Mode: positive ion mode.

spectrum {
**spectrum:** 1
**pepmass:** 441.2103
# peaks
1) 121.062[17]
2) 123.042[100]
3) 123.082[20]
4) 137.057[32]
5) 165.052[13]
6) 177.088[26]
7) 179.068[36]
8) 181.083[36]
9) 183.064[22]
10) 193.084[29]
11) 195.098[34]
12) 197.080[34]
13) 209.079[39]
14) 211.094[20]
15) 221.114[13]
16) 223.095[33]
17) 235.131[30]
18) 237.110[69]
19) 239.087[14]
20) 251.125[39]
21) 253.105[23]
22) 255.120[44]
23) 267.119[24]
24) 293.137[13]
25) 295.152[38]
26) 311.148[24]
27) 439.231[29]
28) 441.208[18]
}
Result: Unknown. Elutes at 743 s.

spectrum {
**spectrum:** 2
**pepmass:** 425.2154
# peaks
1) 123.042[95]
2) 137.058[24]
3) 163.074[29]
4) 165.053[17]
5) 177.089[31]
6) 179.068[57]
7) 179.103[15]
8) 181.083[56]
9) 183.063[22]
10) 193.082[32]
11) 195.099[33]
12) 197.079[24]
13) 207.099[17] (C10H16NaO3+)
14) 209.080[16]
15) 221.117[15]
16) 223.095[41]
17) 235.132[43]
18) 237.110[100]
19) 251.127[25]
20) 255.121[20]
21) 267.122[20]
22) 279.122[14] (C13H20NaO5+ loss of C7H14O3)
23) 293.136[21] (C14H22NaO5+ loss of C6H12O3)
24) 295.153[43]
25) 365.194[15] (C18H30NaO6+ loss of C2H4O2)
26) 423.202[22]
27) 423.233[35]
28) 425.217[60] (C20H34NaO8+ precursor)
}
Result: Likely formula C20H34O8 ([M+Na]+, ion C20H34NaO8+). Elutes at 746 s.

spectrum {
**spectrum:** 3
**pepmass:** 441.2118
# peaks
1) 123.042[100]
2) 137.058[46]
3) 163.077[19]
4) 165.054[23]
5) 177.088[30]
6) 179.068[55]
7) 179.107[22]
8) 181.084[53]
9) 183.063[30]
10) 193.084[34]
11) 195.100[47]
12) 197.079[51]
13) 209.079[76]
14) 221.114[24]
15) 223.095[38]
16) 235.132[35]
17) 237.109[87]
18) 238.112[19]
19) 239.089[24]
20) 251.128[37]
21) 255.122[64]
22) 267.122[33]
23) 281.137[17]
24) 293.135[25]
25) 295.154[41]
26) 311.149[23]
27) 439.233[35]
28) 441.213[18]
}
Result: No annotation. Elutes at 748 s.

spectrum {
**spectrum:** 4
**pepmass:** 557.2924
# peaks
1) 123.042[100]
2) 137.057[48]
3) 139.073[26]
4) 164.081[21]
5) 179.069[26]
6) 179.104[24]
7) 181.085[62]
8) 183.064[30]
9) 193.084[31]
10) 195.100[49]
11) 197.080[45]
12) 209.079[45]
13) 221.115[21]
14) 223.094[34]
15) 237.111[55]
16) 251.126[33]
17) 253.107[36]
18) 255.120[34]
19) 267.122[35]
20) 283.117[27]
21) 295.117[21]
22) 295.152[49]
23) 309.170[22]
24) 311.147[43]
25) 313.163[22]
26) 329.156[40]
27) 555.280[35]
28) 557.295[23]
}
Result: Tentative formulas, best first: C26H46NaO11+ (100% of fragment height). Elutes at 748 s.

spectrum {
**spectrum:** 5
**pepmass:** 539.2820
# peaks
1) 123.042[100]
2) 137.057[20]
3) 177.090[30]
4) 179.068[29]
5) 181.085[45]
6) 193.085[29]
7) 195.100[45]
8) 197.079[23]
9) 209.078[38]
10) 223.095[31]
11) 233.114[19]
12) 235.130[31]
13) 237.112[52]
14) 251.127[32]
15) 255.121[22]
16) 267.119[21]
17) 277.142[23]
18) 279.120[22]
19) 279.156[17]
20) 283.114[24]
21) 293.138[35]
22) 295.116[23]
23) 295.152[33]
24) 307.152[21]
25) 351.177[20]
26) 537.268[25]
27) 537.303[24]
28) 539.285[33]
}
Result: Tentative formulas, best first: C26H44NaO10+ (96% of fragment height). Elutes at 756 s.

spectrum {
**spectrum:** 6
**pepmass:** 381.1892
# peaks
1) 121.062[26]
2) 123.041[60]
3) 123.080[18]
4) 137.058[32]
5) 163.073[18] (C8H12NaO2+)
6) 177.090[15]
7) 179.069[22]
8) 179.106[40]
9) 181.082[15]
10) 183.064[17]
11) 193.086[35]
12) 195.099[36]
13) 209.079[100]
14) 223.094[29]
15) 235.133[18]
16) 237.110[39]
17) 251.127[23]
18) 253.107[19]
19) 255.120[18]
20) 267.118[18]
21) 277.181[14] (C17H25O3+ loss of CH5NaO4)
22) 293.172[18]
23) 295.161[14]
24) 307.155[21]
25) 321.128[18] (C15H22NaO6+ loss of C3H8O)
26) 323.147[26]
27) 379.174[52]
28) 381.188[65] (C18H30NaO7+ precursor)
}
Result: Likely formula C18H30O7 ([M+Na]+, ion C18H30NaO7+). A better scan would help confirm this. Elutes at 758 s.

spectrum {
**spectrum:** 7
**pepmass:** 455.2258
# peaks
1) 121.062[22]
2) 123.042[96]
3) 137.058[41]
4) 165.052[24] (C7H10NaO3+)
5) 177.087[26]
6) 179.068[28]
7) 181.083[49]
8) 183.061[21]
9) 191.069[20]
10) 193.084[27]
11) 195.099[41]
12) 197.080[56]
13) 209.079[100]
14) 211.093[25] (C9H16NaO4+)
15) 223.096[29]
16) 235.130[26]
17) 237.111[64]
18) 239.089[24] (C10H16NaO5+)
19) 251.090[35] (C11H16NaO5+)
20) 251.123[23]
21) 253.139[23] (C12H22NaO4+)
22) 255.120[34]
23) 267.121[56]
24) 295.153[68]
25) 325.167[24] (C17H25O6+ loss of C4H11NaO3)
26) 453.216[24]
27) 453.245[30]
28) 455.224[44] (C21H36NaO9+ precursor)
}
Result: Likely formula C21H36O9 ([M+Na]+, ion C21H36NaO9+). Elutes at 760 s.

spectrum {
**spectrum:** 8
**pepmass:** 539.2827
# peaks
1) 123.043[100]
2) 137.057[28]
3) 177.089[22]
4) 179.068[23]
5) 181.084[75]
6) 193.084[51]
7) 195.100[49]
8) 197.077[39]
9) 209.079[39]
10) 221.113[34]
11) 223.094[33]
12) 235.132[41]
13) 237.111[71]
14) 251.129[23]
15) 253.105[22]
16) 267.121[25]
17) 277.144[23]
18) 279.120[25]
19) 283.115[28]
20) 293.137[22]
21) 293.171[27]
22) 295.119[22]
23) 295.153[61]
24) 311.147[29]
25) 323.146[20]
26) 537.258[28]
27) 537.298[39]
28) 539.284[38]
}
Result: Tentative formulas, best first: C26H44NaO10+ (91% of fragment height). Elutes at 760 s.

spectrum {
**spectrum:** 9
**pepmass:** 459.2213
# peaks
1) 121.063[19]
2) 123.042[100]
3) 137.059[52]
4) 138.063[24]
5) 139.073[13] (C6H12NaO2+)
6) 165.051[16] (C7H10NaO3+)
7) 179.068[13]
8) 181.084[49]
9) 183.062[45]
10) 193.086[20]
11) 195.098[23]
12) 197.079[70]
13) 209.079[25]
14) 210.087[12]
15) 211.092[22] (C9H16NaO4+)
16) 237.108[24]
17) 251.125[28]
18) 255.122[64]
19) 256.125[19]
20) 267.123[12]
21) 269.135[41] (C12H22NaO5+ loss of C8H14O5)
22) 295.149[13]
23) 311.147[14] (C14H24NaO6+ loss of C6H12O4)
24) 329.159[28]
25) 403.281[20]
26) 457.250[26]
27) 457.331[24]
28) 459.221[15] (C20H36NaO10+ precursor)
}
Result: Best ion formula, uncertain: C20H36NaO10+. This ion alone may not settle the call. Elutes at 761 s.

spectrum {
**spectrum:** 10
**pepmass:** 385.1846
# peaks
1) 95.046[10] (C4H8NaO+)
2) 121.063[36]
3) 123.041[55]
4) 125.021[11] (C4H6NaO3+)
5) 137.058[17]
6) 138.063[12]
7) 163.072[11] (C8H12NaO2+)
8) 165.053[16]
9) 177.089[9]
10) 179.067[20]
11) 179.104[11]
12) 181.084[25]
13) 183.063[42]
14) 193.084[19]
15) 195.101[18]
16) 197.081[27]
17) 209.078[19]
18) 211.095[10]
19) 223.094[17]
20) 225.073[8] (C9H14NaO5+ loss of C8H16O3)
21) 237.112[24]
22) 253.104[19] (C11H18NaO5+ loss of C6H12O3)
23) 255.121[100]
24) 256.119[9]
25) 295.152[11]
26) 311.149[9]
27) 383.171[12]
28) 385.184[12] (C17H30NaO8+ precursor)
}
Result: Best ion formula, uncertain: C17H30NaO8+. Elutes at 762 s.

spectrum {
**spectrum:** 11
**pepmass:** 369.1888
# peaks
1) 121.063[28]
2) 123.042[64]
3) 123.080[10]
4) 137.058[24]
5) 165.052[10] (C7H10NaO3+)
6) 179.068[60]
7) 179.105[19]
8) 181.084[44]
9) 183.064[77]
10) 193.084[11]
11) 195.099[27]
12) 197.077[15]
13) 209.079[61]
14) 221.116[12] (C11H18NaO3+ loss of C6H12O4)
15) 223.094[32]
16) 235.130[12]
17) 237.111[100]
18) 238.114[14]
19) 239.089[9] (C10H16NaO5+ loss of C7H14O2)
20) 251.125[18]
21) 253.103[11] (C11H18NaO5+ loss of C6H12O2)
22) 255.122[35]
23) 295.151[15]
24) 297.129[11] (C13H22NaO6+ loss of C4H8O)
25) 309.168[12] (C15H26NaO5+ loss of C2H4O2)
26) 367.176[20]
27) 367.208[24]
28) 369.186[28] (C17H30NaO7+ precursor)
}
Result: Likely formula C17H30O7 ([M+Na]+, ion C17H30NaO7+). A better scan would help confirm this. Elutes at 762 s.

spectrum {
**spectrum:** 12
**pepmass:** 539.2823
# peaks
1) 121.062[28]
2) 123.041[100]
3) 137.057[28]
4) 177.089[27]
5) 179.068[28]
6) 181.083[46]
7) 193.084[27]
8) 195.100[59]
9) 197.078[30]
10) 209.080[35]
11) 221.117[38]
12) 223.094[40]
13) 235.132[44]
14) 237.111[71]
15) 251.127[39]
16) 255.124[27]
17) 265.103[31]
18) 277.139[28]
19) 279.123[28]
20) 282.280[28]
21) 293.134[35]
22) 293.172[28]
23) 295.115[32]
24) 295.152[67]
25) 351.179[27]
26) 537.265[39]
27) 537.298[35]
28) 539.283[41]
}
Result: Tentative formulas, best first: C26H44NaO10+ (95% of fragment height). Elutes at 765 s.

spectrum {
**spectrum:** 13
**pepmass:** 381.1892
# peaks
1) 121.062[29]
2) 123.042[74]
3) 137.058[49]
4) 163.072[25] (C8H12NaO2+)
5) 177.086[19]
6) 179.068[34]
7) 179.104[38]
8) 181.084[23]
9) 183.065[23]
10) 193.084[36]
11) 195.099[53]
12) 207.100[29]
13) 207.136[16] (C11H20NaO2+ loss of C7H10O5)
14) 209.080[100]
15) 223.096[62]
16) 235.133[22]
17) 237.110[48]
18) 249.111[25] (C12H18NaO4+ loss of C6H12O3)
19) 251.091[22] (C11H16NaO5+ loss of C7H14O2)
20) 251.128[29]
21) 293.175[17]
22) 307.152[23]
23) 321.131[20] (C15H22NaO6+ loss of C3H8O)
24) 321.168[16] (C16H26NaO5+ loss of C2H4O2)
25) 323.147[26]
26) 379.172[36]
27) 379.209[27]
28) 381.189[64] (C18H30NaO7+ precursor)
}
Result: Likely formula C18H30O7 ([M+Na]+, ion C18H30NaO7+). A better scan would help confirm this. Elutes at 767 s.

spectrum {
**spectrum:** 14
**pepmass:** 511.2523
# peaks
1) 121.062[43]
2) 123.042[100]
3) 137.057[49]
4) 163.073[35]
5) 179.070[27]
6) 181.082[56]
7) 193.084[57]
8) 195.100[38]
9) 197.079[46]
10) 209.080[89]
11) 211.097[29]
12) 221.118[38] (C13H17O3+)
13) 223.094[40]
14) 235.129[31]
15) 237.110[61]
16) 239.088[25]
17) 249.110[31]
18) 251.089[24]
19) 251.126[46]
20) 253.142[25]
21) 255.121[25]
22) 265.105[34]
23) 267.122[65]
24) 279.157[32]
25) 295.150[45]
26) 323.147[31]
27) 509.256[74]
28) 511.255[37] (C22H35N6O8+ precursor)
}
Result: Best ion formula, uncertain: C22H35N6O8+. This spectrum alone may not be enough to confirm it. Elutes at 768 s.

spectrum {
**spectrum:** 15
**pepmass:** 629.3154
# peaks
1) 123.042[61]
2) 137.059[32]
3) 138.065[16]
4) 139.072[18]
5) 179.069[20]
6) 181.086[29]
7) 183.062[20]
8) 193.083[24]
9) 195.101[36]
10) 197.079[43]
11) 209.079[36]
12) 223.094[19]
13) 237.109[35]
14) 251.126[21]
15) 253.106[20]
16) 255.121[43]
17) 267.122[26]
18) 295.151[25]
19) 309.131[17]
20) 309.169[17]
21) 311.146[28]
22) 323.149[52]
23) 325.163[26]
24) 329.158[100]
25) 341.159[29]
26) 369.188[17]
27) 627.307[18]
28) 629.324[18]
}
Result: Tentative formulas, best first: C29H50NaO13+ (100% of fragment height). Elutes at 770 s.

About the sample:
MS platform: maXis
Study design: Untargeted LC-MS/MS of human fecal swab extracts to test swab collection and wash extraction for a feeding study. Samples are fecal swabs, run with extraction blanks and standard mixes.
This injection: method: C18 RP-UHPLC, positive ESI, Bruker maXis Impact HD; run type: blank
Project: feeding study
